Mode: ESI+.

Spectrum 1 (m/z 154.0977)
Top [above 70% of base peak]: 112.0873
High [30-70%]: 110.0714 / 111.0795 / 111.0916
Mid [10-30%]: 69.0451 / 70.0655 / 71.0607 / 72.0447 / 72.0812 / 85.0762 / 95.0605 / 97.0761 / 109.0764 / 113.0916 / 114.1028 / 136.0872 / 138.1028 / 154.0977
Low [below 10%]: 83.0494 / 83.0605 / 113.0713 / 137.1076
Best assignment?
Tentatively N-Acetylhistamine, CC(=O)NCCc1c[nH]cn1 (C7H11N3O, [M+H]+). Estimated probability 0.58. tR 6.9 min.
Annotated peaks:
154.0977: C7H12N3O+ precursor
136.0872: C7H10N3+ (loss of H2O)
113.0713: C5H9N2O+ (loss of C2H3N)
112.0873: C5H10N3+ (loss of C2H2O)
111.0916: C6H11N2+ (loss of HNCO)
110.0714: C5H8N3+ (loss of C2H4O)
109.0764: C6H9N2+ (loss of CH3NO)
97.0761: C5H9N2+ (loss of C2H3NO)
95.0605: C5H7N2+ (loss of C2H5NO)
85.0762: C4H9N2+ (loss of C3H3NO)
83.0605: C4H7N2+ (loss of C3H5NO)
83.0494: C5H7O+ (loss of C2H5N3)
72.0812: C4H10N+ (loss of C3H2N2O)
72.0447: C3H6NO+ (loss of C4H6N2)
71.0607: C3H7N2+ (loss of C4H5NO)
70.0655: C4H8N+ (loss of C3H4N2O)
69.0451: C3H5N2+ (loss of C4H7NO)
Possible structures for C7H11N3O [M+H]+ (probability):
N-Acetylhistamine, CC(=O)NCCc1c[nH]cn1, p=58%
something else, p=42%

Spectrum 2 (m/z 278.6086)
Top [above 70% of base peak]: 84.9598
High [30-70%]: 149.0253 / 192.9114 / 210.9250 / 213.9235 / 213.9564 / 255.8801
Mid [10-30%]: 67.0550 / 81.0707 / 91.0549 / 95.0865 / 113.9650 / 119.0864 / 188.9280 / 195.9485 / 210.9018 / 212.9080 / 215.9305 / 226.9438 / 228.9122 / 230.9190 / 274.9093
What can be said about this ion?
Reads as inorganic or metal-containing ion. Estimated probability 0.80. tR 7.9 min.

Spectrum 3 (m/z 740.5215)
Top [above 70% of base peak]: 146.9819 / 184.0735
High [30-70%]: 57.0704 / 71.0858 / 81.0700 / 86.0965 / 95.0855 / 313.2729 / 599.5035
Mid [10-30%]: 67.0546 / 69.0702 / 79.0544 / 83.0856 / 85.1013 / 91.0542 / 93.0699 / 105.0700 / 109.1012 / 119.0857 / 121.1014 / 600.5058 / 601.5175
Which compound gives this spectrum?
Composition C41H75NO8P+; not identified further. Estimated probability 0.99. tR 5.6 min.
Annotated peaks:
601.5175: C39H69O4+
599.5035: C39H67O4+
313.2729: C19H37O3+
184.0735: C5H15NO4P+
121.1014: C9H13+
119.0857: C9H11+
109.1012: C8H13+
105.0700: C8H9+
95.0855: C7H11+
93.0699: C7H9+
91.0542: C7H7+
86.0965: C5H12N+
85.1013: C6H13+
83.0856: C6H11+
81.0700: C6H9+
79.0544: C6H7+
71.0858: C5H11+
69.0702: C5H9+
67.0546: C5H7+
57.0704: C4H9+

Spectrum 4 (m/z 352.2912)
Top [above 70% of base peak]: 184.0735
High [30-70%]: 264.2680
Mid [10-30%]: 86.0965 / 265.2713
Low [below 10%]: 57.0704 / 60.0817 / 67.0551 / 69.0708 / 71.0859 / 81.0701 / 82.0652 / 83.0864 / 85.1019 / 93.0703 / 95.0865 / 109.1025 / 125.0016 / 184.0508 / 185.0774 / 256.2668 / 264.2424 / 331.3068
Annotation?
By mass alone: 86.0965 C5H12N+, 82.0652 C5H8N+, 57.0704 C4H9+. No formula scored well. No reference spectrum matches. tR 6.0 min.

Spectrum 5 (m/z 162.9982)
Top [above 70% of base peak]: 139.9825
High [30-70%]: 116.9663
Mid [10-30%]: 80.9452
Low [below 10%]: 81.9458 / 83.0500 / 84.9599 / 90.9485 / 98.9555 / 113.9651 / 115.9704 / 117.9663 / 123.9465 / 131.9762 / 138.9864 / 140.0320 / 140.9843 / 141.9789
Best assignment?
Reads as inorganic or metal-containing ion. Estimated probability 0.80. tR 9.0 min.

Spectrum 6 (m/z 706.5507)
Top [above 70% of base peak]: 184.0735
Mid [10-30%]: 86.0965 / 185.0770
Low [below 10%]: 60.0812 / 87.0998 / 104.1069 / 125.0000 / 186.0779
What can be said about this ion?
By mass alone: 86.0965 C5H12N+. Formula candidates: C37H77N3O7P+ (95% of fragment height). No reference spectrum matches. tR 5.8 min.

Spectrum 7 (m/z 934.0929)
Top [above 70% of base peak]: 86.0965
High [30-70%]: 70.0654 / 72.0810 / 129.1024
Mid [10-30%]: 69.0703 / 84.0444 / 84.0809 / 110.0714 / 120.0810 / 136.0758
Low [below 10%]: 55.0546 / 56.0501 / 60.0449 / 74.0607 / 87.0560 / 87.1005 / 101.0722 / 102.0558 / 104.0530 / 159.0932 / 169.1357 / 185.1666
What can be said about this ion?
By mass alone: 120.0810 C8H10N+, 101.0722 C4H9N2O+, 86.0965 C5H12N+, 84.0809 C5H10N+, 84.0444 C4H6NO+, 72.0810 C4H10N+, 70.0654 C4H8N+, 69.0703 C5H9+, 56.0501 C3H6N+, 55.0546 C4H7+. Commonly read as 120.0810 (phenylalanine immonium), 86.0965 (leucine or isoleucine immonium), 84.0809 (lysine or pipecolate immonium), though other structures fit. No formula scored well. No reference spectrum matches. tR 4.8 min.

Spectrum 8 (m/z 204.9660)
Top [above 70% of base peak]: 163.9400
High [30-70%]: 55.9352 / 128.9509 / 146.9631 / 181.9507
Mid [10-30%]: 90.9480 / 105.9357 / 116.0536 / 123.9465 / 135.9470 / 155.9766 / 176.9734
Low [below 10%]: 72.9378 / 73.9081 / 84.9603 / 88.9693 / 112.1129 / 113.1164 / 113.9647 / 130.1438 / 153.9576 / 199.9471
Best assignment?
Reads as inorganic or metal-containing ion. Estimated probability 0.80. tR 8.6 min.

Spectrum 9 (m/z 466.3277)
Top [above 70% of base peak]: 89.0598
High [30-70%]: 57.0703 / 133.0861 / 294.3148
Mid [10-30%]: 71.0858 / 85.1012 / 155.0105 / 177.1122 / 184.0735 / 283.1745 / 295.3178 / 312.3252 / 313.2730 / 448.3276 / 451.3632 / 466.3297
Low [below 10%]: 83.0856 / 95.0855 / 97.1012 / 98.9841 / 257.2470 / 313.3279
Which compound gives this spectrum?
Likely formula C23H48NO6P ([M+H]+, ion C23H49NO6P+). This scan alone may not settle the call. Estimated probability 0.90. tR 5.5 min.
Annotated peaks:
466.3297: C23H49NO6P+ precursor
313.2730: C19H37O3+
312.3252: C20H42NO+
294.3148: C20H40N+
257.2470: C16H33O2+
184.0735: C5H15NO4P+
155.0105: C3H8O5P+
98.9841: H4O4P+
97.1012: C7H13+
95.0855: C7H11+
85.1012: C6H13+
83.0856: C6H11+
71.0858: C5H11+
57.0703: C4H9+

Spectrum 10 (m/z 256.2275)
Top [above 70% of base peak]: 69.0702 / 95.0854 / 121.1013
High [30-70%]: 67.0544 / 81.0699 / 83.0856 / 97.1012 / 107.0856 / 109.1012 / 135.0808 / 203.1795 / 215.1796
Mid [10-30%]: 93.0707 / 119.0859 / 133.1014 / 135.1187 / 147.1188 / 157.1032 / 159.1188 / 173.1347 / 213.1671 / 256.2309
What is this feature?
Tentative composition C15H30NO2+. Estimated probability 0.85. tR 4.9 min.
Annotated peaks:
203.1795: C15H23+ (loss of 2 H2O + NH3)
135.0808: C9H11O+
133.1014: C10H13+
121.1013: C9H13+
119.0859: C9H11+
109.1012: C8H13+
107.0856: C8H11+
97.1012: C7H13+
95.0854: C7H11+
93.0707: C7H9+
83.0856: C6H11+
81.0699: C6H9+
69.0702: C5H9+
67.0544: C5H7+

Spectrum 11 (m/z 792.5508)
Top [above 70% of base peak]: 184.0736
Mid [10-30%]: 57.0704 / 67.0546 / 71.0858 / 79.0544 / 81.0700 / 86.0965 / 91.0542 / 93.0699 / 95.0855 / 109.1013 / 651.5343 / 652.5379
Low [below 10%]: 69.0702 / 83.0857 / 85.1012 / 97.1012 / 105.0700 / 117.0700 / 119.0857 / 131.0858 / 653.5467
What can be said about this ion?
Tentative composition C45H79NO8P+. Estimated probability 0.85. tR 7.8 min.
Annotated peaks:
651.5343: C43H71O4+
184.0736: C5H15NO4P+
131.0858: C10H11+
119.0857: C9H11+
117.0700: C9H9+
109.1013: C8H13+
105.0700: C8H9+
97.1012: C7H13+
95.0855: C7H11+
93.0699: C7H9+
91.0542: C7H7+
86.0965: C5H12N+
85.1012: C6H13+
83.0857: C6H11+
81.0700: C6H9+
79.0544: C6H7+
71.0858: C5H11+
69.0702: C5H9+
67.0546: C5H7+
57.0704: C4H9+

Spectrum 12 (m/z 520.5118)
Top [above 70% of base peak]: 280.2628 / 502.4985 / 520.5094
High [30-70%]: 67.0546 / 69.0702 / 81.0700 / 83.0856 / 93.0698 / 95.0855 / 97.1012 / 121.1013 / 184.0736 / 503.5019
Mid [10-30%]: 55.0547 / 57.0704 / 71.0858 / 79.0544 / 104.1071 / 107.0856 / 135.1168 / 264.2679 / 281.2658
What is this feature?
By mass alone: 135.1168 C10H15+, 121.1013 C9H13+, 107.0856 C8H11+, 104.1071 C5H14NO+, 97.1012 C7H13+, 95.0855 C7H11+, 93.0698 C7H9+, 83.0856 C6H11+, 81.0700 C6H9+, 79.0544 C6H7+, 71.0858 C5H11+, 69.0702 C5H9+, 67.0546 C5H7+, 57.0704 C4H9+, 55.0547 C4H7+. Commonly read as 104.1071 (choline), though other structures fit. No formula scored well. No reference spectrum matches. tR 5.9 min.

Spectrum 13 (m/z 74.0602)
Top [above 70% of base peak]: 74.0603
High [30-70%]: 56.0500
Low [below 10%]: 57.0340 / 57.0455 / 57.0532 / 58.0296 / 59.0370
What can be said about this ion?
Likely formula C3H7NO ([M+H]+, ion C3H8NO+). Estimated probability 0.95. tR 7.4 min.
Annotated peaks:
74.0603: C3H8NO+ precursor
57.0340: C3H5O+ (loss of NH3)
56.0500: C3H6N+ (loss of H2O)
Possible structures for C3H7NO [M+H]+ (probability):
Aminoacetone, CC(=O)CN, p=42%
Acetone oxime, CC(C)=NO, p=6%
N-Methylacetamide, CNC(C)=O, p=3%
3-Aminopropanal, NCCC=O, p=3%
something else, p=46%

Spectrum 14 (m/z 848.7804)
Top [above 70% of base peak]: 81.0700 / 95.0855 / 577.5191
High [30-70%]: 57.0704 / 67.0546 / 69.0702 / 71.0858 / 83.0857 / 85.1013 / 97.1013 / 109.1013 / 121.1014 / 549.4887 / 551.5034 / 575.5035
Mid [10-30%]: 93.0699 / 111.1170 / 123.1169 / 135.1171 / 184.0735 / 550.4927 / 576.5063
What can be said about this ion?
By mass alone: 135.1171 C10H15+, 123.1169 C9H15+, 121.1014 C9H13+, 111.1170 C8H15+, 109.1013 C8H13+, 97.1013 C7H13+, 95.0855 C7H11+, 93.0699 C7H9+, 85.1013 C6H13+, 83.0857 C6H11+, 81.0700 C6H9+, 71.0858 C5H11+, 69.0702 C5H9+, 67.0546 C5H7+, 57.0704 C4H9+. No formula scored well. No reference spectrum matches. tR 6.7 min.

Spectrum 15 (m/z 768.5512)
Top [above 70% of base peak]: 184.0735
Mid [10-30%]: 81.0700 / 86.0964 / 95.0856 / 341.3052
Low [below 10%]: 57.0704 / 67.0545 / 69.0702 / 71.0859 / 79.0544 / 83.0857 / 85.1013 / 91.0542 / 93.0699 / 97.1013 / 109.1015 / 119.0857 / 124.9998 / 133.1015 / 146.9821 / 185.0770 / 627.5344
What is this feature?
Tentative composition C43H79NO8P+. This scan alone may not settle the call. Estimated probability 0.90. tR 6.1 min.
Annotated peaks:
627.5344: C41H71O4+
341.3052: C21H41O3+
184.0735: C5H15NO4P+
133.1015: C10H13+
124.9998: C2H6O4P+
119.0857: C9H11+
109.1015: C8H13+
97.1013: C7H13+
95.0856: C7H11+
93.0699: C7H9+
91.0542: C7H7+
86.0964: C5H12N+
85.1013: C6H13+
83.0857: C6H11+
81.0700: C6H9+
79.0544: C6H7+
71.0859: C5H11+
69.0702: C5H9+
67.0545: C5H7+
57.0704: C4H9+

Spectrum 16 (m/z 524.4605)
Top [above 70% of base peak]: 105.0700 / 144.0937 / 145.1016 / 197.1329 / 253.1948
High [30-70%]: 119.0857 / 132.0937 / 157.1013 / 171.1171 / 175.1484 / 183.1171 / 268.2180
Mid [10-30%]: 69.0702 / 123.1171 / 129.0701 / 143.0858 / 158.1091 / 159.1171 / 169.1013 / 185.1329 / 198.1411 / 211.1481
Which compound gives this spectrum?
By mass alone: 171.1171 C13H15+, 169.1013 C13H13+, 159.1171 C12H15+, 157.1013 C12H13+, 145.1016 C11H13+, 143.0858 C11H11+, 129.0701 C10H9+, 123.1171 C9H15+, 119.0857 C9H11+, 105.0700 C8H9+, 69.0702 C5H9+. No formula scored well. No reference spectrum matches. tR 7.0 min.

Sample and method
Organism or sample type: Mus musculus
Mass spectrometer: Q-Exactive
Preparation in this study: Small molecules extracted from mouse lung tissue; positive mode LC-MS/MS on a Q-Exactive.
Sample metadata: material: lung tissue; medium: high-fat diet; genotype: LDLR knockout; method: positive mode LC-MS/MS, Q-Exactive
Title: Mouse Lung Tissue Extract
Keywords: Mouse, Lung
